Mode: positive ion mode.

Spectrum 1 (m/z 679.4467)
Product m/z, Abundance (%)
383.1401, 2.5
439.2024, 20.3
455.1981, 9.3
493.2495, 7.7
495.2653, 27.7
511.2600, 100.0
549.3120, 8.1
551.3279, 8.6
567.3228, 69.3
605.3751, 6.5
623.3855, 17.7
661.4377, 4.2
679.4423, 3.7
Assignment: Ion formula probably C42H64O5P+. Estimated probability 0.53. It comes off at 16.1 min.
Fragment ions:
- 679.4423: C42H64O5P+ (precursor)
- 661.4377: C42H62O4P+ (loss of H2O)
- 623.3855: C38H56O5P+ (loss of C4H8)
- 605.3751: C38H54O4P+ (loss of C4H10O)
- 567.3228: C34H48O5P+
- 551.3279: C34H48O4P+
- 549.3120: C34H46O4P+
- 511.2600: C30H40O5P+
- 495.2653: C30H40O4P+
- 493.2495: C30H38O4P+
- 455.1981: C26H32O5P+
- 439.2024: C26H32O4P+
Possible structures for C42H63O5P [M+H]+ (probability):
- CC(C)(C)c1ccc(OP(=O)(Oc2ccc(C(C)(C)C)cc2C(C)(C)C)Oc2ccc(C(C)(C)CO)cc2C(C)(C)C)c(C(C)(C)C)c1 (in silico), p=0.14
- other, p=0.86

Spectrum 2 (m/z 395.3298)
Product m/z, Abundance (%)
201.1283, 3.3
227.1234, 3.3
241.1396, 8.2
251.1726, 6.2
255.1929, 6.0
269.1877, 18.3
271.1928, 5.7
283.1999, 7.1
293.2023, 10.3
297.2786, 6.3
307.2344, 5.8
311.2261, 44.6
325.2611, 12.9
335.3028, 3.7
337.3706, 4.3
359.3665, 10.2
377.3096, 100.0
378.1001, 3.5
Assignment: The ion is C28H43O+. This scan alone may not settle the call. Some main peaks are unassigned, so the spectrum may be mixed. It comes off at 16.3 min.

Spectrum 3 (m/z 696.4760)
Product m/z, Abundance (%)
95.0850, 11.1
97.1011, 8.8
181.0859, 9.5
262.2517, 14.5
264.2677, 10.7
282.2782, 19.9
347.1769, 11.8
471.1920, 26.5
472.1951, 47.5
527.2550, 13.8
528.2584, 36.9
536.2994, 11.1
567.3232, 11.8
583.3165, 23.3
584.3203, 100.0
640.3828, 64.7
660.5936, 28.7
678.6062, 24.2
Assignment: By mass alone: 97.1011 C7H13+, 95.0850 C7H11+. It comes off at 16.2 min.

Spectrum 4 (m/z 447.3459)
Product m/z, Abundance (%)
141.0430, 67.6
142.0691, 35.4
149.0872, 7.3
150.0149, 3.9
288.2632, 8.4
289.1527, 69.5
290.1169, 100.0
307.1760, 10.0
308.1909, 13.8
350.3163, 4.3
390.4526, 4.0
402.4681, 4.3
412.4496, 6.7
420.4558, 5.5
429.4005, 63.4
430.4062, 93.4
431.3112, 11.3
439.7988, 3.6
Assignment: Ion formula probably C28H47O4+. This scan alone may not settle the call. Some main peaks are unassigned, so the spectrum may be mixed. It comes off at 16.1 min.

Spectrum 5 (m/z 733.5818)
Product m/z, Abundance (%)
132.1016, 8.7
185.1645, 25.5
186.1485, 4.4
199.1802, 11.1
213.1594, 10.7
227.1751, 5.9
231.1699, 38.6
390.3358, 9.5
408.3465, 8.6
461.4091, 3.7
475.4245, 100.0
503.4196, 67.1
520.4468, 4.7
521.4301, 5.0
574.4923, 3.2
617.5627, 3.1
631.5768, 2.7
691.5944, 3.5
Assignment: By mass alone: 132.1016 C6H14NO2+. Ranked ion formulas (unconfirmed): C40H82N2O7P+ 0.48; C42H77N4O6+ 0.14. It comes off at 16.1 min.

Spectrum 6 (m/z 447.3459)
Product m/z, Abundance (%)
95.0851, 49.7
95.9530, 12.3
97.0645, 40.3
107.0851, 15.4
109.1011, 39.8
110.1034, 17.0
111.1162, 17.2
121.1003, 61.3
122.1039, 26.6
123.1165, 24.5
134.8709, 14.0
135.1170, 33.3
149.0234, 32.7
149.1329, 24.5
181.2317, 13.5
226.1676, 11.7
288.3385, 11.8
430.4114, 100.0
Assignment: Ion formula probably C28H47O4+. Estimated probability 0.51. It comes off at 16.1 min.
Fragment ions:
- 149.1329: C11H17+
- 149.0234: C8H5O3+
- 135.1170: C10H15+
- 123.1165: C9H15+
- 121.1003: C9H13+
- 111.1162: C8H15+
- 109.1011: C8H13+
- 107.0851: C8H11+
- 97.0645: C6H9O+
- 95.0851: C7H11+

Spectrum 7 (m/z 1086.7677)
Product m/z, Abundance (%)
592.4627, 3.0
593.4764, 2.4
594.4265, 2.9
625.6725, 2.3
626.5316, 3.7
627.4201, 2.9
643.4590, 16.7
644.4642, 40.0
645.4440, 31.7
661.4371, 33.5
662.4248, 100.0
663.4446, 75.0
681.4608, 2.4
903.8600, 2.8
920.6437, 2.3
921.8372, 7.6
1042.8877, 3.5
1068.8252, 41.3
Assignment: Ion formula probably C70H104NO8+. This ion alone may not settle the call. It comes off at 16.0 min.

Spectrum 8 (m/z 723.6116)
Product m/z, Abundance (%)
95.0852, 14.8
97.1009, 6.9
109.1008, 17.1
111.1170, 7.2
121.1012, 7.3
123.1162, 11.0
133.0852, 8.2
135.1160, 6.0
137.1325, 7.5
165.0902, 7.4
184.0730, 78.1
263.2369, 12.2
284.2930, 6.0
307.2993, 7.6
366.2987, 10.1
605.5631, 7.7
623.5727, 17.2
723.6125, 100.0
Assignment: By mass alone: 137.1325 C10H17+, 135.1160 C10H15+, 123.1162 C9H15+, 121.1012 C9H13+, 111.1170 C8H15+, 109.1008 C8H13+, 97.1009 C7H13+, 95.0852 C7H11+. It comes off at 15.9 min.

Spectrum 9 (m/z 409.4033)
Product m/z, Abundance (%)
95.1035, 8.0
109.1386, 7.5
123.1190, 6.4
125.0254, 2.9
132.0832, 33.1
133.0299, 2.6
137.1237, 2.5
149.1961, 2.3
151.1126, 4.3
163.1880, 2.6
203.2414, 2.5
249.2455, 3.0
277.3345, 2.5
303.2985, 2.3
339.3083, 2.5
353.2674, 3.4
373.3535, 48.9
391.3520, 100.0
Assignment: Ion formula probably C27H53O2+. This scan alone may not settle the call. Some main peaks are unassigned, so the spectrum may be mixed. It comes off at 16.0 min.

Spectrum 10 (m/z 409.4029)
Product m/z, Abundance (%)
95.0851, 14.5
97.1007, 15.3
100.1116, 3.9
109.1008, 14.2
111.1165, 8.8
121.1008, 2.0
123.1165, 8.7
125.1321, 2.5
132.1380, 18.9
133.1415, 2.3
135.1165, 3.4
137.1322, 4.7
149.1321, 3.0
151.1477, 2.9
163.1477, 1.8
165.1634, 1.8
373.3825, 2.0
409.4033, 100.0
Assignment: C27H53O2+; most likely C27H52O2 as [M+H]+. No structure assigned. Estimated probability 0.78. It comes off at 16.2 min.
Fragment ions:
- 409.4033: C27H53O2+ (precursor)
- 373.3825: C27H49+ (loss of 2 H2O)
- 165.1634: C12H21+
- 163.1477: C12H19+
- 151.1477: C11H19+
- 149.1321: C11H17+
- 137.1322: C10H17+
- 135.1165: C10H15+
- 125.1321: C9H17+
- 123.1165: C9H15+
- 121.1008: C9H13+
- 111.1165: C8H15+
- 109.1008: C8H13+
- 97.1007: C7H13+
- 95.0851: C7H11+

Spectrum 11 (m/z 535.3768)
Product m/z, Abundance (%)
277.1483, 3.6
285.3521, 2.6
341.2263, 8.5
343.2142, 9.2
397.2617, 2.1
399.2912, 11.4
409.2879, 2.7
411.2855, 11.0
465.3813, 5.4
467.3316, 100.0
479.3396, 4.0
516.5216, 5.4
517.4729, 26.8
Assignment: Ion formula probably C35H51O4+. This scan alone may not settle the call. Estimated probability 0.75. It comes off at 15.9 min.
Fragment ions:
- 467.3316: C34H43O+ (loss of CH8O3)

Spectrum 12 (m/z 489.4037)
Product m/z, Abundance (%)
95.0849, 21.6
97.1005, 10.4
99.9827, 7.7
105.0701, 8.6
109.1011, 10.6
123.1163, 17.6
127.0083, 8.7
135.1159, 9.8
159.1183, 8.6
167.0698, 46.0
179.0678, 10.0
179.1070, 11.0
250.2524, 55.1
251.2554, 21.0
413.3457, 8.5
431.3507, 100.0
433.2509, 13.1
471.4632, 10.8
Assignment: Ion formula probably C30H53N2O3+. This scan alone may not settle the call. Estimated probability 0.78. It comes off at 16.3 min.
Fragment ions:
- 431.3507: C28H47O3+ (loss of C2H6N2)
- 250.2524: C17H32N+
- 179.1070: C11H15O2+
- 167.0698: C9H11O3+
- 135.1159: C10H15+
- 123.1163: C9H15+
- 109.1011: C8H13+
- 105.0701: C8H9+
- 97.1005: C7H13+
- 95.0849: C7H11+

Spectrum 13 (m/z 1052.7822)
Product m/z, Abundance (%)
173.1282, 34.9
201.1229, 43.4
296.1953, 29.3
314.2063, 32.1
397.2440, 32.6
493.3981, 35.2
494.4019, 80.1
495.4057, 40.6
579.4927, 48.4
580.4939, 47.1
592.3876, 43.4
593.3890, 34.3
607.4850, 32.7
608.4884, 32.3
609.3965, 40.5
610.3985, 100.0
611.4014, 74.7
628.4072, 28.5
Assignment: By mass alone: 173.1282 C8H17N2O2+. It comes off at 16.2 min.

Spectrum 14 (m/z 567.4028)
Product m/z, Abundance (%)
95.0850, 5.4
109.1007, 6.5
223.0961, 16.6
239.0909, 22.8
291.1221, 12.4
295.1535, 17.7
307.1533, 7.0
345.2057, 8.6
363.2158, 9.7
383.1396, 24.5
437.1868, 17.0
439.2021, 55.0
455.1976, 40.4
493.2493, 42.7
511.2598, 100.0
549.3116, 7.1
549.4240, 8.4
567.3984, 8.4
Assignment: C36H55O5+; most likely C36H54O5 as [M+H]+. No structure assigned. Some main peaks are unassigned, so the spectrum may be mixed. It comes off at 16.1 min.

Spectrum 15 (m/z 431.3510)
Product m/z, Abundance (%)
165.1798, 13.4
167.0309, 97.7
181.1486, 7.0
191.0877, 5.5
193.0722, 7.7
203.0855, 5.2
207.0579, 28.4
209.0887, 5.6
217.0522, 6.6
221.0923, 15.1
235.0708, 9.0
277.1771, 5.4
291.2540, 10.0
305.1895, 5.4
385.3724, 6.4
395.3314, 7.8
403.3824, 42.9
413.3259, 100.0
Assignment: Ion formula probably C28H47O3+. This scan alone may not settle the call. Some main peaks are unassigned, so the spectrum may be mixed. It comes off at 16.3 min.

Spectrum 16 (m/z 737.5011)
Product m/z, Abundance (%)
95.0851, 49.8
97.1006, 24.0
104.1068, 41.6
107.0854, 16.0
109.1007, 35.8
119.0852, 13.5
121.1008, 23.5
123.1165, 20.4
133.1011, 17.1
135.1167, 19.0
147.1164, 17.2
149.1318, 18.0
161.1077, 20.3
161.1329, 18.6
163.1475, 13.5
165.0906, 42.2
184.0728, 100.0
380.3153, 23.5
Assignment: By mass alone: 163.1475 C12H19+, 149.1318 C11H17+, 147.1164 C11H15+, 135.1167 C10H15+, 133.1011 C10H13+, 123.1165 C9H15+, 121.1008 C9H13+, 119.0852 C9H11+, 109.1007 C8H13+, 107.0854 C8H11+, 104.1068 C5H14NO+, 97.1006 C7H13+, 95.0851 C7H11+. It comes off at 16.1 min.

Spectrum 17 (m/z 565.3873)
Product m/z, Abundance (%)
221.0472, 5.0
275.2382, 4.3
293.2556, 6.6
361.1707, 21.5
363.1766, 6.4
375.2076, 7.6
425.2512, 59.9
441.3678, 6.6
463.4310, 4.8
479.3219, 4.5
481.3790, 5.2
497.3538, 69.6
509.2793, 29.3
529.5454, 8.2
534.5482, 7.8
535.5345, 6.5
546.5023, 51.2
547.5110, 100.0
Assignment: Ion formula probably C36H53O5+. This scan alone may not settle the call. Some main peaks are unassigned, so the spectrum may be mixed. It comes off at 16.2 min.

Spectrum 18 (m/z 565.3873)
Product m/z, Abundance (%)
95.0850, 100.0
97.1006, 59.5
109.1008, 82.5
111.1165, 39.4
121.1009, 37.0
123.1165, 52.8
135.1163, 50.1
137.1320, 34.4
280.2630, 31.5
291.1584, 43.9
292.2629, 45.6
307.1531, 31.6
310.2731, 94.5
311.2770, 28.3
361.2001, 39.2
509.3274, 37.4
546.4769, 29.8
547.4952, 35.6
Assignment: C36H53O5+; most likely C36H52O5 as [M+H]+. No structure assigned. Estimated probability 0.77. It comes off at 16.2 min.
Fragment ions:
- 509.3274: C32H45O5+ (loss of C4H8)
- 361.2001: C21H29O5+
- 307.1531: C17H23O5+
- 291.1584: C17H23O4+
- 137.1320: C10H17+
- 135.1163: C10H15+
- 123.1165: C9H15+
- 121.1009: C9H13+
- 111.1165: C8H15+
- 109.1008: C8H13+
- 97.1006: C7H13+
- 95.0850: C7H11+

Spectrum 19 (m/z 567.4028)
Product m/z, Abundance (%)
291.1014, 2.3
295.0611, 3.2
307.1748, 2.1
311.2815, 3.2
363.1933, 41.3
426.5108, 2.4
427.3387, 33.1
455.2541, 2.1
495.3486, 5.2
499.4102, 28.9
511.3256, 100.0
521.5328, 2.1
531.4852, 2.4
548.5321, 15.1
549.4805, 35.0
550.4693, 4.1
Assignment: Ion formula probably C36H55O5+. This scan alone may not settle the call. Some main peaks are unassigned, so the spectrum may be mixed. It comes off at 16.1 min.

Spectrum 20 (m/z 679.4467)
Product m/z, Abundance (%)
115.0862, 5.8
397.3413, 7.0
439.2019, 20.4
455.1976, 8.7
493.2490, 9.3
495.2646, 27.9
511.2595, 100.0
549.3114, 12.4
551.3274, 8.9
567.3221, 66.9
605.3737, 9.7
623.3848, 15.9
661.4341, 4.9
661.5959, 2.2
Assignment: Ion formula probably C42H64O5P+. Estimated probability 0.53. It comes off at 16.3 min.
Fragment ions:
- 661.4341: C42H62O4P+ (loss of H2O)
- 623.3848: C38H56O5P+ (loss of C4H8)
- 605.3737: C38H54O4P+ (loss of C4H10O)
- 567.3221: C34H48O5P+
- 551.3274: C34H48O4P+
- 549.3114: C34H46O4P+
- 511.2595: C30H40O5P+
- 495.2646: C30H40O4P+
- 493.2490: C30H38O4P+
- 455.1976: C26H32O5P+
- 439.2019: C26H32O4P+
Possible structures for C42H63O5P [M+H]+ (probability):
- CC(C)(C)c1ccc(OP(=O)(Oc2ccc(C(C)(C)C)cc2C(C)(C)C)Oc2ccc(C(C)(C)CO)cc2C(C)(C)C)c(C(C)(C)C)c1 (in silico), p=0.14
- other, p=0.86

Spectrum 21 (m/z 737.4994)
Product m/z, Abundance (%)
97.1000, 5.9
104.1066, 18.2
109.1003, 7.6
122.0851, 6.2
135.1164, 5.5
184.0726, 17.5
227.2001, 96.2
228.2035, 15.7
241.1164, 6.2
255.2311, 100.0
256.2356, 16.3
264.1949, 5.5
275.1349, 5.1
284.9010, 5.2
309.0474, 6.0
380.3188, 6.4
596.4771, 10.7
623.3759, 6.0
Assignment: By mass alone: 135.1164 C10H15+, 109.1003 C8H13+, 104.1066 C5H14NO+. It comes off at 16.2 min.

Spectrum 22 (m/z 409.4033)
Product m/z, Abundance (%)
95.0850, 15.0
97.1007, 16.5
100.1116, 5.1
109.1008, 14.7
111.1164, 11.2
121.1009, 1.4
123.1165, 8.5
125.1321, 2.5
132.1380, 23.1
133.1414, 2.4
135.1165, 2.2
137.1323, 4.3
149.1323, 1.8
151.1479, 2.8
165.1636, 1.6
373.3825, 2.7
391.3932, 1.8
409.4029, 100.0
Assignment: C27H53O2+; most likely C27H52O2 as [M+H]+. No structure assigned. Estimated probability 0.78. It comes off at 16.0 min.
Fragment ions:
- 409.4029: C27H53O2+ (precursor)
- 391.3932: C27H51O+ (loss of H2O)
- 373.3825: C27H49+ (loss of 2 H2O)
- 165.1636: C12H21+
- 151.1479: C11H19+
- 149.1323: C11H17+
- 137.1323: C10H17+
- 135.1165: C10H15+
- 125.1321: C9H17+
- 123.1165: C9H15+
- 121.1009: C9H13+
- 111.1164: C8H15+
- 109.1008: C8H13+
- 97.1007: C7H13+
- 95.0850: C7H11+

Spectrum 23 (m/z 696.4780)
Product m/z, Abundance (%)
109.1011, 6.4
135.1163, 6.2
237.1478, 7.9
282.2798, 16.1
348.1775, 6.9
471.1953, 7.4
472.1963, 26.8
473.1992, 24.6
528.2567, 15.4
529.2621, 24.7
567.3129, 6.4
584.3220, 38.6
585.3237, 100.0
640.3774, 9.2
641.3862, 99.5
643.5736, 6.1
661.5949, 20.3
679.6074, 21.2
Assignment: By mass alone: 135.1163 C10H15+, 109.1011 C8H13+. It comes off at 16.1 min.

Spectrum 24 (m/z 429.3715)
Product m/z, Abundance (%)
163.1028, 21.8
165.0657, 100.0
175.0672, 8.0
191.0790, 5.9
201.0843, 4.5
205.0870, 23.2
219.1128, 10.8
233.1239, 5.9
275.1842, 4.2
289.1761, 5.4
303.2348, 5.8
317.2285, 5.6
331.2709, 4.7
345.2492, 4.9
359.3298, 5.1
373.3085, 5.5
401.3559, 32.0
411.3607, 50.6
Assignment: Ion formula probably C29H49O2+. Some main peaks are unassigned, so the spectrum may be mixed. It comes off at 16.2 min.

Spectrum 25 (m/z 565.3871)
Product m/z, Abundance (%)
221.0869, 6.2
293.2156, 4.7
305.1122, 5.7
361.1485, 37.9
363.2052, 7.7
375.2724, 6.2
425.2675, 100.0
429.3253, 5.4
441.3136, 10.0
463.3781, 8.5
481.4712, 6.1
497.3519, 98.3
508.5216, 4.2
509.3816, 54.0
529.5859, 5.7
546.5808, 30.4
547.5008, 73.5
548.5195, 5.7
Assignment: Ion formula probably C36H53O5+. This scan alone may not settle the call. Some main peaks are unassigned, so the spectrum may be mixed. It comes off at 15.9 min.

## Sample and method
Source given for the study: soil microbial community
Acquired on: LTQ Orbitrap Velos Pro
Material: arid grassland soil
Time: 0 min after wet-up
Treatment: dry soil, no rewetting
Method: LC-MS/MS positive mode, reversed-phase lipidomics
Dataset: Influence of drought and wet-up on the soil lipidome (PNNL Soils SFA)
